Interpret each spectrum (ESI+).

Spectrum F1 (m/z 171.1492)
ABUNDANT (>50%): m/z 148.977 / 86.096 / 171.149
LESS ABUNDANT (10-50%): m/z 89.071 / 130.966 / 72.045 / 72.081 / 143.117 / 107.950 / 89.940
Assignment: Best ion formula, uncertain: C9H19N2O+. tR 123 s.
Fragment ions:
  m/z 171.149 C9H19N2O+ (precursor)
  m/z 143.117 C7H15N2O+ (loss of C2H4)
  m/z 89.071 C3H9N2O+ (loss of C6H10)
  m/z 86.096 C5H12N+ (loss of C4H7NO)
  m/z 72.081 C4H10N+ (loss of C5H9NO)
  m/z 72.045 C3H6NO+ (loss of C6H13N)

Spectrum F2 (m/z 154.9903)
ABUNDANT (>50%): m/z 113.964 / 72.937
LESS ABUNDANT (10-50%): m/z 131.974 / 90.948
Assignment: Likely inorganic or metal-containing ion. tR 144 s.

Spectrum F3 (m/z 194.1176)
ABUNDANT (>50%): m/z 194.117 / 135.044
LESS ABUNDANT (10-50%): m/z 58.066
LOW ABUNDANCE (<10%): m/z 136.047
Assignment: [M]+ of C11H16NO2; best candidate, uncertain: (4-carboxyphenyl)methyl-trimethylazanium, C[N+](C)(C)Cc1ccc(C(=O)O)cc1. tR 130 s.
Fragment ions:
  m/z 194.117 C11H16NO2+ (precursor)
  m/z 135.044 C8H7O2+ (loss of C3H9N)
  m/z 58.066 C3H8N+
Candidates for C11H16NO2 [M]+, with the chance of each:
  58% (4-carboxyphenyl)methyl-trimethylazanium, C[N+](C)(C)Cc1ccc(C(=O)O)cc1
  6% (3-carboxyphenyl)methyl-trimethylazanium, C[N+](C)(C)Cc1cccc(C(=O)O)c1
  36% something else

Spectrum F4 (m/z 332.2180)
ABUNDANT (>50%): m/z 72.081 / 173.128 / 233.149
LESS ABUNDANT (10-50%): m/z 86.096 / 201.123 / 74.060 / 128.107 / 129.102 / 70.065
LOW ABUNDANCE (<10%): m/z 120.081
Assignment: C15H30N3O5+; most likely C15H29N3O5 as [M+H]+. No structure assigned. tR 143 s.
Fragment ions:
  m/z 233.149 C10H21N2O4+ (loss of C5H9NO)
  m/z 201.123 C9H17N2O3+
  m/z 173.128 C8H17N2O2+
  m/z 129.102 C6H13N2O+
  m/z 128.107 C7H14NO+
  m/z 120.081 C8H10N+
  m/z 86.096 C5H12N+
  m/z 74.060 C3H8NO+
  m/z 72.081 C4H10N+
  m/z 70.065 C4H8N+
Candidates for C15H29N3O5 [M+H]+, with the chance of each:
  16% Val-Thr-Leu, CC(C)CC(NC(=O)C(NC(=O)C(N)C(C)C)C(C)O)C(=O)O
  6% Val-Thr-Ile, CCC(C)C(NC(=O)C(NC(=O)C(N)C(C)C)C(C)O)C(=O)O
  78% something else

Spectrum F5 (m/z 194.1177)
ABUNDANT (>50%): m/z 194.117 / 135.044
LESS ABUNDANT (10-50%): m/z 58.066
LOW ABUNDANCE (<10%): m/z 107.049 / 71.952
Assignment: [M]+ of C11H16NO2; best candidate, uncertain: (4-carboxyphenyl)methyl-trimethylazanium, C[N+](C)(C)Cc1ccc(C(=O)O)cc1. tR 141 s.
Fragment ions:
  m/z 194.117 C11H16NO2+ (precursor)
  m/z 135.044 C8H7O2+ (loss of C3H9N)
  m/z 107.049 C7H7O+ (loss of C4H9NO)
  m/z 58.066 C3H8N+
Candidates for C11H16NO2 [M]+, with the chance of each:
  58% (4-carboxyphenyl)methyl-trimethylazanium, C[N+](C)(C)Cc1ccc(C(=O)O)cc1
  6% (3-carboxyphenyl)methyl-trimethylazanium, C[N+](C)(C)Cc1cccc(C(=O)O)c1
  36% something else

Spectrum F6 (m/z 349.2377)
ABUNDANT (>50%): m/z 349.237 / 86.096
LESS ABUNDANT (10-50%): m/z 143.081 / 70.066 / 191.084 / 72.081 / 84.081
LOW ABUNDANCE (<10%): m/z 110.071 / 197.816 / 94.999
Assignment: Low-mass fragments fit 143.081 C6H11N2O2+, 110.071 C5H8N3+, 86.096 C5H12N+, 84.081 C5H10N+, 72.081 C4H10N+, 70.066 C4H8N+. Possible markers: 110.071 (histidine immonium), 86.096 (leucine or isoleucine immonium), 84.081 (lysine or pipecolate immonium). tR 144 s.

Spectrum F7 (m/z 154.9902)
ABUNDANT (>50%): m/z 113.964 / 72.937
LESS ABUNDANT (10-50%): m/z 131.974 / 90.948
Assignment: Likely inorganic or metal-containing ion. tR 114 s.

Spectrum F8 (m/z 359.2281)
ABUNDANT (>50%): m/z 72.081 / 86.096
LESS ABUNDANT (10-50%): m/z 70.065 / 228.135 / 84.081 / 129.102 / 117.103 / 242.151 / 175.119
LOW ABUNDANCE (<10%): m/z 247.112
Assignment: [M+H]+ of C16H30N4O5; a weak lead is Val-Gln-Ile, CCC(C)C(NC(=O)C(CCC(N)=O)NC(=O)C(N)C(C)C)C(=O)O or something close to it. tR 141 s.
Fragment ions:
  m/z 228.135 C10H18N3O3+
  m/z 175.119 C6H15N4O2+
  m/z 129.102 C6H13N2O+
  m/z 117.103 C5H13N2O+
  m/z 86.096 C5H12N+
  m/z 84.081 C5H10N+
  m/z 72.081 C4H10N+
  m/z 70.065 C4H8N+
Candidates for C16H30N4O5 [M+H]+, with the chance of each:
  15% Val-Gln-Ile, CCC(C)C(NC(=O)C(CCC(N)=O)NC(=O)C(N)C(C)C)C(=O)O
  13% Val-Gln-Leu, CC(C)CC(NC(=O)C(CCC(N)=O)NC(=O)C(N)C(C)C)C(=O)O
  72% something else

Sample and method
Organism: Rattus norvegicus
MS platform: Q Exactive
Study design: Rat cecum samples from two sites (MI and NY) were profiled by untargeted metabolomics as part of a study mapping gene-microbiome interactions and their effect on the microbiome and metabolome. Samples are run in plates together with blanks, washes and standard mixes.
Sample metadata: setting: site NY; material: cecum; method: C18 reverse phase, positive mode, Q Exactive; extract: 50% MeOH
Project: CMI - SEED - Cecum Metabolomics
Keywords: rat, cecum, SEED, CMI
Accession: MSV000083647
